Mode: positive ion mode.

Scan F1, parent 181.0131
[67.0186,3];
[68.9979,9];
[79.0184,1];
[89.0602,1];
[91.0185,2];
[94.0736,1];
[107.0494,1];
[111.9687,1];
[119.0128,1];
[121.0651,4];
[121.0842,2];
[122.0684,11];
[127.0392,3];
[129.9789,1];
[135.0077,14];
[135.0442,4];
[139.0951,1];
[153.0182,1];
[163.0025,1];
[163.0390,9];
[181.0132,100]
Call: Small ions: 153.0182 C7H5O4+, 79.0184 C5H3O+. It comes off at 89 s.

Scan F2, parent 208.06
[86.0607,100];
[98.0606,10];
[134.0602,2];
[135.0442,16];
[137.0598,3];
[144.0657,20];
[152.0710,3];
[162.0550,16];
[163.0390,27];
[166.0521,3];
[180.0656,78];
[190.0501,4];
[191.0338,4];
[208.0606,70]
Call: Small ions: 144.0657 C6H10NO3+, 98.0606 C5H8NO+. It comes off at 15 s.

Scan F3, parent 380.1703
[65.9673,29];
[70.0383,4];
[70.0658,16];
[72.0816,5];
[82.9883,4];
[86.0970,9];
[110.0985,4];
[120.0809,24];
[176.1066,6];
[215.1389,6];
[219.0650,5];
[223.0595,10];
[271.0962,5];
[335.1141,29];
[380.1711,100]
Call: Small ions: 120.0809 C8H10N+, 86.0970 C5H12N+. Possible markers: 120.0809 (phenylalanine immonium), 86.0970 (leucine or isoleucine immonium). It comes off at 143 s.

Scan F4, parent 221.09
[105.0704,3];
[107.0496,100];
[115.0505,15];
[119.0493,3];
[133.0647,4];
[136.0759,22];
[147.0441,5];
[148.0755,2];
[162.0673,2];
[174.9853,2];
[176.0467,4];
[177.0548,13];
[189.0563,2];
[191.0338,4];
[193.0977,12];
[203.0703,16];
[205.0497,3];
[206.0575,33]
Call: Small ions: 136.0759 C8H10NO+, 115.0505 C4H7N2O2+, 107.0496 C7H7O+. Possible markers: 136.0759 (tyrosine immonium). It comes off at 169 s.

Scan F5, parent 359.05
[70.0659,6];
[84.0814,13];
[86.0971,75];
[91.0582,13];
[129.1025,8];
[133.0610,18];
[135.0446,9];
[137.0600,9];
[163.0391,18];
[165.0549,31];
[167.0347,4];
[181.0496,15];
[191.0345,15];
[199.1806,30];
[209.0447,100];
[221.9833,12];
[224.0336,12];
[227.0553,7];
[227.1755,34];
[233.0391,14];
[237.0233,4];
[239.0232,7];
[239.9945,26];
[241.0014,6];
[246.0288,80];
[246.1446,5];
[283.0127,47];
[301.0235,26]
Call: Small ions: 137.0600 C8H9O2+, 129.1025 C6H13N2O+, 84.0814 C5H10N+. It comes off at 73 s.

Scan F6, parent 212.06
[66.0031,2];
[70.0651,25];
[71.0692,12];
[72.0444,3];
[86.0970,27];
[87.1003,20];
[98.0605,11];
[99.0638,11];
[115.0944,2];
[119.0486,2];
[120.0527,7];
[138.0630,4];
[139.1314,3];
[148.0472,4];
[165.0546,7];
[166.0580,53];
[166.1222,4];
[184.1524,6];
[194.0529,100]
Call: Small ions: 98.0605 C5H8NO+, 86.0970 C5H12N+, 70.0651 C4H8N+. Possible markers: 86.0970 (leucine or isoleucine immonium), 70.0651 (proline immonium). It comes off at 122 s.

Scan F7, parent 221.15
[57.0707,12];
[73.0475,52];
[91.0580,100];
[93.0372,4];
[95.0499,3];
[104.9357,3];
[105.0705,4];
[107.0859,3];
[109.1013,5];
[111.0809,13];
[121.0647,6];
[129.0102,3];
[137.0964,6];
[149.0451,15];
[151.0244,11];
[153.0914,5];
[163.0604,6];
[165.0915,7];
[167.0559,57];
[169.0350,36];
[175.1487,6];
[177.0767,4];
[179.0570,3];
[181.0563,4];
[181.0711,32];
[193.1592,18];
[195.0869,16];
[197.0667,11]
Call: Reads as magnesium adduct ion (MgC11H21N2O+). It comes off at 11 s.

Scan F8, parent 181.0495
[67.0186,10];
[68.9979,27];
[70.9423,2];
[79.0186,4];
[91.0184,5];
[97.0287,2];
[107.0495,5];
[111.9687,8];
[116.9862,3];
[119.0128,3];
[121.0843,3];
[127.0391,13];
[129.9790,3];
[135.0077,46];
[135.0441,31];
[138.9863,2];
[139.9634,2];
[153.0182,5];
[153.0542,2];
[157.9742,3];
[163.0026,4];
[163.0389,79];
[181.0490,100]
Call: Small ions: 153.0182 C7H5O4+, 127.0391 C6H7O3+, 107.0495 C7H7O+. It comes off at 86 s.

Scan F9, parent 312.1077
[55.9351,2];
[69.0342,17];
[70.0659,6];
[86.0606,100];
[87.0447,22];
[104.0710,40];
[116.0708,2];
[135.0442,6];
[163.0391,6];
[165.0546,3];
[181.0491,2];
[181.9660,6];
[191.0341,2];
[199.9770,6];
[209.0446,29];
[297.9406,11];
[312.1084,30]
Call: Small ions: 104.0710 C4H10NO2+, 87.0447 C4H7O2+, 86.0606 C4H8NO+. It comes off at 87 s.

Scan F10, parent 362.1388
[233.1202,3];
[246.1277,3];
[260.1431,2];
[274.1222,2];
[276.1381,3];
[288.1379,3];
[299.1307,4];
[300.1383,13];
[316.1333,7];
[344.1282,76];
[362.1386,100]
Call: Unassigned. It comes off at 149 s.

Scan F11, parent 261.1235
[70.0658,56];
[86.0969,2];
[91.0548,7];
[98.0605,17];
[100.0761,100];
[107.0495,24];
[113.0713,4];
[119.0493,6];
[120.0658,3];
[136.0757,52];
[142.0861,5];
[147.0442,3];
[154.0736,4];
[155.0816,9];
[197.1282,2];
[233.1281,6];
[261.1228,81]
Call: Small ions: 155.0816 C7H11N2O2+, 136.0757 C8H10NO+, 107.0495 C7H7O+, 100.0761 C5H10NO+, 98.0605 C5H8NO+, 91.0548 C7H7+. Possible markers: 136.0757 (tyrosine immonium). It comes off at 88 s.

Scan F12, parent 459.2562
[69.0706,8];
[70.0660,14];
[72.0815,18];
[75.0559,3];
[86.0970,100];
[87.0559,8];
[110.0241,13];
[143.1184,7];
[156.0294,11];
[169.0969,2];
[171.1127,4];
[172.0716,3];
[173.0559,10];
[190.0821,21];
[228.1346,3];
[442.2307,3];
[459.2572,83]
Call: Small ions: 173.0559 C6H9N2O4+, 156.0294 C6H6NO4+, 143.1184 C7H15N2O+, 110.0241 C5H4NO2+, 87.0559 C3H7N2O+, 86.0970 C5H12N+. Possible markers: 86.0970 (leucine or isoleucine immonium). It comes off at 96 s.

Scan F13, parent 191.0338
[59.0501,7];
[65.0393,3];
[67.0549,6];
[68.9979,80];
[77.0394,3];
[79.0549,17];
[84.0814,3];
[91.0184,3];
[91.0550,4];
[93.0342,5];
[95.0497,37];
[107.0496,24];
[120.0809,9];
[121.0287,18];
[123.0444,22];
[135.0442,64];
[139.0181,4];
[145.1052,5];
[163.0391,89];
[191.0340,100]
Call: Small ions: 123.0444 C7H7O2+, 107.0496 C7H7O+, 95.0497 C6H7O+. It comes off at 28 s.

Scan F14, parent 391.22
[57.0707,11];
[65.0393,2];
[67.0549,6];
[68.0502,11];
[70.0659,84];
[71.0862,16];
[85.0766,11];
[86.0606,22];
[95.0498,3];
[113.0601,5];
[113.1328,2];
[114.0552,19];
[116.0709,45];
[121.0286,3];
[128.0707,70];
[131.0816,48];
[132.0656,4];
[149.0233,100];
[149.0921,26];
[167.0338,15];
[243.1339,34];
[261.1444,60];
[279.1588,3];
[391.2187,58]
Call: Small ions: 149.0921 C5H13N2O3+, 149.0233 C8H5O3+, 131.0816 C5H11N2O2+, 128.0707 C6H10NO2+, 116.0709 C5H10NO2+, 114.0552 C5H8NO2+, 113.0601 C6H9O2+, 86.0606 C4H8NO+, 85.0766 C4H9N2+. Possible markers: 149.0233 (phthalate). It comes off at 105 s.

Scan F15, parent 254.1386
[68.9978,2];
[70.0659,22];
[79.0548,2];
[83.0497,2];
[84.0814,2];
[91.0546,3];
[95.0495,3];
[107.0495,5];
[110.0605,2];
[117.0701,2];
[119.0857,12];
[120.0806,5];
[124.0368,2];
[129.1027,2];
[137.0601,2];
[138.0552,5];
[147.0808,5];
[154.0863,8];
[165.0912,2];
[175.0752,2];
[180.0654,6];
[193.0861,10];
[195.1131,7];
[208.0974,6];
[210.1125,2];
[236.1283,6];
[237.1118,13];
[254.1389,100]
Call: Small ions: 165.0912 C10H13O2+, 154.0863 C8H12NO2+, 138.0552 C7H8NO2+, 137.0601 C8H9O2+, 129.1027 C6H13N2O+, 120.0806 C8H10N+, 119.0857 C9H11+, 117.0701 C9H9+, 110.0605 C6H8NO+, 107.0495 C7H7O+, 95.0495 C6H7O+, 91.0546 C7H7+, 83.0497 C5H7O+, 79.0548 C6H7+. Possible markers: 120.0806 (phenylalanine immonium). It comes off at 98 s.

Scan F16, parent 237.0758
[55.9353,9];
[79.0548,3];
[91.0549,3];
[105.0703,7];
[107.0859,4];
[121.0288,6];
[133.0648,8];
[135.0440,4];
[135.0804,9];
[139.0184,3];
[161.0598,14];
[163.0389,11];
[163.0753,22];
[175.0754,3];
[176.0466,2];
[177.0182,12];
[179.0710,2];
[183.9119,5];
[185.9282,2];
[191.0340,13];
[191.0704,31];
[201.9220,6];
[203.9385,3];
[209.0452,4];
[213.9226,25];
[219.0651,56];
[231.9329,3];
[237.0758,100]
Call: Small ions: 135.0804 C9H11O+, 107.0859 C8H11+, 105.0703 C8H9+, 79.0548 C6H7+. It comes off at 149 s.

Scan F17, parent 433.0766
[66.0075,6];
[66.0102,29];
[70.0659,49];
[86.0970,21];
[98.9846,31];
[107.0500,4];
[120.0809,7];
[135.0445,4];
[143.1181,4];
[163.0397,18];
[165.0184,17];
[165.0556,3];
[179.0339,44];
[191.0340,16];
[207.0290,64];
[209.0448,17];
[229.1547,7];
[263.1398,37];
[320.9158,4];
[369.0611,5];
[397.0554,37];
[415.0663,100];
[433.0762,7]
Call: Small ions: 120.0809 C8H10N+, 86.0970 C5H12N+. Possible markers: 86.0970 (leucine or isoleucine immonium). It comes off at 152 s.

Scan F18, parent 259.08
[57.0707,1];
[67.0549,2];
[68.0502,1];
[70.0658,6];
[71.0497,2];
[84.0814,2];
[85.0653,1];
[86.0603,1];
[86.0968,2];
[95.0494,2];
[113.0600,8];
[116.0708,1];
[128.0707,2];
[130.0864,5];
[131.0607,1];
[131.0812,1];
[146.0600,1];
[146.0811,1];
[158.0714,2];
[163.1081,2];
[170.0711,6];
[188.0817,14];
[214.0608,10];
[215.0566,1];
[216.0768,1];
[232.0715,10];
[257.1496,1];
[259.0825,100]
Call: Small ions: 158.0714 C9H8N3+, 128.0707 C6H10NO2+, 113.0600 C6H9O2+, 95.0494 C6H7O+, 85.0653 C5H9O+, 71.0497 C4H7O+. It comes off at 109 s.

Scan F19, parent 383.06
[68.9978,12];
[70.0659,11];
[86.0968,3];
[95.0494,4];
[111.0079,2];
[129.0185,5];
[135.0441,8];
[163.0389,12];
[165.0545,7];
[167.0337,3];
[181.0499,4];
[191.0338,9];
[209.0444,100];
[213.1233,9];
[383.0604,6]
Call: Small ions: 129.0185 C5H5O4+. It comes off at 118 s.

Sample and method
Organism or sample type: Penicillium brevicompactum
Instrument: Q Exactive Plus
Preparation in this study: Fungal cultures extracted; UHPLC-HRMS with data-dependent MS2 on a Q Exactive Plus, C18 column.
Study design: Untargeted metabolomics of environmental fungal strains isolated from the region, grown in culture. Culture medium blanks are included alongside the strains for comparison.
Sample: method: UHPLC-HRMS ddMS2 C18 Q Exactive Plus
Data set: environmental fungi dataset 01
Repository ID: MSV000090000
